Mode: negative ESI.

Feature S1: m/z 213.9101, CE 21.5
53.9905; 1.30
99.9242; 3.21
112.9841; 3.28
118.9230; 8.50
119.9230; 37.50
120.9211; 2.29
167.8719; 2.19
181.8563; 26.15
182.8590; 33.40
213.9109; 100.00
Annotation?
Reads as inorganic or metal-containing ion. Observed at 26.4 min.

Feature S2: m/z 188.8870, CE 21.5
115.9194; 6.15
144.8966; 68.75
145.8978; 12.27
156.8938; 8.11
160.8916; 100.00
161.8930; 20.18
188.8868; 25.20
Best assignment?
Reads as inorganic or metal-containing ion. Observed at 26.5 min.

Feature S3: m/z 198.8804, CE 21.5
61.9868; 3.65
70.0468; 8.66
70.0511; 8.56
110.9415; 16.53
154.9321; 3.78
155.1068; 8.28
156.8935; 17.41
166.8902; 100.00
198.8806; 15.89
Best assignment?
Reads as inorganic or metal-containing ion. The spectrum may be mixed. Observed at 26.4 min.

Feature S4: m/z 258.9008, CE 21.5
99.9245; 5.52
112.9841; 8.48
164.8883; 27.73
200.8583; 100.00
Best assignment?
Reads as inorganic or metal-containing ion. A better scan would help confirm this. Observed at 26.4 min.

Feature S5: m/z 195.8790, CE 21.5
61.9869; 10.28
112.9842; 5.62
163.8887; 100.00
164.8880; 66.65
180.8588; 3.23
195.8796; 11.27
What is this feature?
Reads as inorganic or metal-containing ion. Observed at 26.4 min.

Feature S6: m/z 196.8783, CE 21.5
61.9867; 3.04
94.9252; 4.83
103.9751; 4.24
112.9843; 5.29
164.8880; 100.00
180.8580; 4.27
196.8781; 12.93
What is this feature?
Reads as inorganic or metal-containing ion. Observed at 26.5 min.

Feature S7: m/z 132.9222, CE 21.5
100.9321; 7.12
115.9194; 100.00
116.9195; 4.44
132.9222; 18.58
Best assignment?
Reads as inorganic or metal-containing ion. A better scan would help confirm this. Observed at 26.5 min.

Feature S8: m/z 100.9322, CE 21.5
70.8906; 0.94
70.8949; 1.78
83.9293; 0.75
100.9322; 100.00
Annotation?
Reads as inorganic or metal-containing ion. A better scan would help confirm this. Observed at 26.5 min.

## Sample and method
Species: Solanum lycopersicum
Mass spectrometer: Thermo Q Exactive Plus Orbitrap
Material: roots
Treatment: control (no waterlogging)
Strain: Moneymaker
Extract: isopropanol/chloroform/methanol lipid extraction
Method: C30 reversed phase, negative mode
Sample: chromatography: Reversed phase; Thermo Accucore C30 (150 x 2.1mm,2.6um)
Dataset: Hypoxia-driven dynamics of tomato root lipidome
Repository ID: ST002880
